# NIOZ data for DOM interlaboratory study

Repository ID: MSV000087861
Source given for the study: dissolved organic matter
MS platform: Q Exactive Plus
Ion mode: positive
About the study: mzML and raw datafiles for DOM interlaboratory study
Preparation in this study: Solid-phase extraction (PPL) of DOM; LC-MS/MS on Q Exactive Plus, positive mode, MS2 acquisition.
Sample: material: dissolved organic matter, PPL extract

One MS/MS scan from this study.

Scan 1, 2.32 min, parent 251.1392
(251.1396) 100 (precursor)
(233.0924) 12
(233.1288) 9 (C13H17N2O2+)
(86.0970) 5 (C5H12N+)
(219.1140) 4 (C12H15N2O2+)
(189.1390) 4 (C12H17N2+)
(191.0847) 3
(163.0751) 3 (C10H11O2+)
(151.0860) 3
(72.0815) 2 (C4H10N+)
(70.0658) 2 (C4H8N+)
(206.1173) 2 (C12H16NO2+)
(234.1115) 2
(223.1098) 2
(129.1025) 2 (C6H13N2O+)
(207.1141) 2 (C11H15N2O2+)
(135.0804) 2 (C9H11O+)
(136.0761) 2 (C8H10NO+)
(123.0807) 2 (C8H11O+)
(119.0860) 2 (C9H11+)
(177.0890) 2
(159.0804) 2 (C11H11O+)
(205.0991) 2
(95.0862) 2 (C7H11+)
(219.0767) 2
(163.1123) 2 (C11H15O+)
(59.0499) 2 (C3H7O+)
(191.0693) 2
(164.0715) 2 (C9H10NO2+)
(81.0704) 2 (C6H9+)
(191.1064) 2 (C12H15O2+)
(107.0859) 2 (C8H11+)
(205.0853) 2
(146.0594) 2
(84.0814) 2 (C5H10N+)
(178.0861) 2 (C10H12NO2+)
Call: Tentative composition C13H19N2O3+.
Possible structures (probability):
- Heptabarb, CCC1(C2=CCCCCC2)C(=O)NC(=O)NC1=O as [M+H]+ (24%)
- O=C(NCCc1ccc2c(c1)OCO2)C1CC1 as [M+NH4]+ (3%)
- Cladosin C (major tautomer), CC(C)=C1NC(=O)C(C(=N)C=CCC(C)O)=C1O as [M+H]+ (3%)
- none of these (70%)
